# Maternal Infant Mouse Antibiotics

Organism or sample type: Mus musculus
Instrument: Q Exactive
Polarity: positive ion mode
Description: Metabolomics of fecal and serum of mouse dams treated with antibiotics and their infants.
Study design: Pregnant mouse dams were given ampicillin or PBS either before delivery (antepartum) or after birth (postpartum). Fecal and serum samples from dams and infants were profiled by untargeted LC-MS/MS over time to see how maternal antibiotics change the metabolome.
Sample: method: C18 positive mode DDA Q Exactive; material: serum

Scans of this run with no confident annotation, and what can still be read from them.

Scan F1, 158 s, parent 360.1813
(105.034,39%)(C7H5O+) (163.076,100%)(C10H11O2+) (164.079,10%)
ID: [M+NH4]+ of C20H22O5; best candidate, uncertain: Di(propylene glycol) dibenzoate, CC(COCC(C)OC(=O)c1ccccc1)OC(=O)c1ccccc1.
Chance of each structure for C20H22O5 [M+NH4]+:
Di(propylene glycol) dibenzoate, CC(COCC(C)OC(=O)c1ccccc1)OC(=O)c1ccccc1: 63%
2-(2-benzoyloxypropoxy)propyl benzoate, CC(COC(=O)c1ccccc1)OCC(C)OC(=O)c1ccccc1: 14%
2-(1-benzoyloxypropan-2-yloxy)propyl benzoate, CC(COC(=O)c1ccccc1)OC(C)COC(=O)c1ccccc1: 6%
3-(3-benzoyloxypropoxy)propyl benzoate, O=C(OCCCOCCCOC(=O)c1ccccc1)c1ccccc1: 4%
other: 13%

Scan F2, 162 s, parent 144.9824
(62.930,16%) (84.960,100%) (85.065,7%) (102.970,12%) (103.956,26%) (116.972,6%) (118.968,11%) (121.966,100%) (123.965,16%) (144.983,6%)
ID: Likely inorganic or metal-containing ion.

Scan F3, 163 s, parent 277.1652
(81.070,14%)(C6H9+) (109.065,16%)(C7H9O+) (111.044,7%)(C6H7O2+) (127.076,14%)(C7H11O2+) (137.060,100%)(C8H9O2+) (138.063,10%) (155.071,59%) (173.081,90%)(C8H13O4+) (174.084,8%) (241.144,10%)(C13H21O4+ (2 H2O lost))
ID: Best ion formula, uncertain: C13H25O6+.

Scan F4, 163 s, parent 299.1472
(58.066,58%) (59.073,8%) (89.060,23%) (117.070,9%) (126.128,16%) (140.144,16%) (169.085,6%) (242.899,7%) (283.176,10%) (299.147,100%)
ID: Best ion formula, uncertain: C13H24NaO6+. This ion alone may not settle the call.

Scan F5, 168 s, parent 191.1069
(59.050,4%)(C3H7O+) (126.128,4%) (128.019,16%) (133.065,12%)(C9H9O+ (C3H6O lost)) (135.081,32%)(C9H11O+ (C3H4O lost)) (145.101,14%)(C11H13+ (CH2O2 lost)) (149.096,9%)(C10H13O+ (C2H2O lost)) (163.112,9%)(C11H15O+ (CO lost)) (173.097,20%)(C12H13O+ (H2O lost)) (191.107,100%)(C12H15O2+ precursor)
ID: C12H15O2+; most likely C12H14O2 as [M+H]+. No structure assigned.

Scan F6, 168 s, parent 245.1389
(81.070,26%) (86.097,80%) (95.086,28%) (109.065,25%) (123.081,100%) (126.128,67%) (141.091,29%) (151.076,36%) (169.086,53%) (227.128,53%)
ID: Precursor loses H2O to 227.128. By mass alone: 141.091 C8H13O2+, 126.128 C8H16N+, 123.081 C8H11O+, 109.065 C7H9O+, 95.086 C7H11+, 86.097 C5H12N+, 81.070 C6H9+. Often a marker: 86.097 (leucine or isoleucine immonium); isomers are possible. Formula: undetermined. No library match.

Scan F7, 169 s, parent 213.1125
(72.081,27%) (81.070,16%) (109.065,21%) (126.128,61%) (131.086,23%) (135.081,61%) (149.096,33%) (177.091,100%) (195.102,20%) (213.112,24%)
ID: Precursor loses H2O to 195.102, 2 H2O to 177.091, CH2O2 + H2O to 149.096, C5H8O4 to 81.070. By mass alone: 149.096 C10H13O+, 135.081 C9H11O+, 109.065 C7H9O+, 81.070 C6H9+, 72.081 C4H10N+. Formula: undetermined. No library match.

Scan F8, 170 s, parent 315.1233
(105.034,16%)(C7H5O+ benzoyl) (126.128,6%) (149.060,100%)(C9H9O2+) (150.063,11%)
ID: [M+H]+ of C18H18O5, probably Diethylene glycol dibenzoate, O=C(OCCOCCOC(=O)c1ccccc1)c1ccccc1.
Chance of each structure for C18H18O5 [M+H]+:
Diethylene glycol dibenzoate, O=C(OCCOCCOC(=O)c1ccccc1)c1ccccc1: 84%
other: 16%

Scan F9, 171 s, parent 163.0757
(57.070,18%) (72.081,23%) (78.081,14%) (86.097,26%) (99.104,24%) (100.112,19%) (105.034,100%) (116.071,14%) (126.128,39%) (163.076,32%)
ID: By mass alone: 100.112 C6H14N+, 86.097 C5H12N+, 72.081 C4H10N+, 57.070 C4H9+. Often a marker: 86.097 (leucine or isoleucine immonium); isomers are possible. Formula: undetermined. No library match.

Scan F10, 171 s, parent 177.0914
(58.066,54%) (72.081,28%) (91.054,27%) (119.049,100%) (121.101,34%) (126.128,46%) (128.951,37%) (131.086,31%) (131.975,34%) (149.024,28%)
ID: Composition C11H13O2+; not identified further. This scan alone may not settle the call.

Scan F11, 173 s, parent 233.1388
(55.055,20%)(C4H7+) (69.070,26%)(C5H9+) (83.049,20%)(C5H7O+) (83.086,10%)(C6H11+) (101.060,95%)(C5H9O2+) (111.044,100%)(C6H7O2+) (112.048,7%) (129.055,78%)(C6H9O3+) (147.065,39%)(C6H11O4+ (C5H10O lost)) (215.128,40%)(C11H19O4+ (H2O lost))
ID: [M+H]+ of C11H20O5; best candidate, uncertain: neopentyl glycol adipate, CC(C)(CO)COC(=O)CCCCC(=O)O. Class: Hydroxy acids and derivatives.
Chance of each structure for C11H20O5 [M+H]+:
neopentyl glycol adipate, CC(C)(CO)COC(=O)CCCCC(=O)O: 51%
6-(3-hydroxypentoxy)-6-oxohexanoic acid, CCC(O)CCOC(=O)CCCCC(=O)O: 4%
other: 45%

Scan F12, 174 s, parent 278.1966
(86.097,23%)(C5H12N+) (97.065,22%)(C6H9O+) (126.128,46%)(C8H16N+) (144.139,100%)(C8H18NO+) (149.024,97%) (181.134,36%) (215.128,36%)(C11H19O4+ (C2H9NO lost)) (221.860,62%) (222.194,35%) (260.721,45%)
ID: Best ion formula, uncertain: C13H28NO5+.

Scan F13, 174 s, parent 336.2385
(58.066,21%) (84.081,23%) (123.081,28%)(C8H11O+) (141.091,17%)(C8H13O2+) (149.055,19%) (151.076,61%)(C9H11O2+) (169.086,67%)(C9H13O3+) (187.097,100%) (255.159,37%)(C14H23O4+ (C2H11NO2 lost)) (273.170,28%)(C14H25O5+ (C2H9NO lost))
ID: Best ion formula, uncertain: C16H34NO6+.

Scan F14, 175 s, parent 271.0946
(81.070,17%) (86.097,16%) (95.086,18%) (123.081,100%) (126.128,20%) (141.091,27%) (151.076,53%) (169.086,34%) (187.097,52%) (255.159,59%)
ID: By mass alone: 141.091 C8H13O2+, 126.128 C8H16N+, 123.081 C8H11O+, 95.086 C7H11+, 86.097 C5H12N+, 81.070 C6H9+. Often a marker: 86.097 (leucine or isoleucine immonium); isomers are possible. Formula: undetermined. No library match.

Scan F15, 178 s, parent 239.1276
(58.066,12%) (59.050,42%)(C3H7O+) (101.060,14%)(C5H9O2+) (105.034,100%)(C7H5O+) (123.081,10%)(C8H11O+) (149.060,16%)(C9H9O2+ (C4H10O2 lost)) (163.076,69%)(C10H11O2+ (C3H8O2 lost)) (164.079,10%) (181.050,10%)(C9H9O4+ (C4H10 lost)) (239.126,9%)(C13H19O4+ precursor)
ID: Best ion formula, uncertain: C13H19O4+.
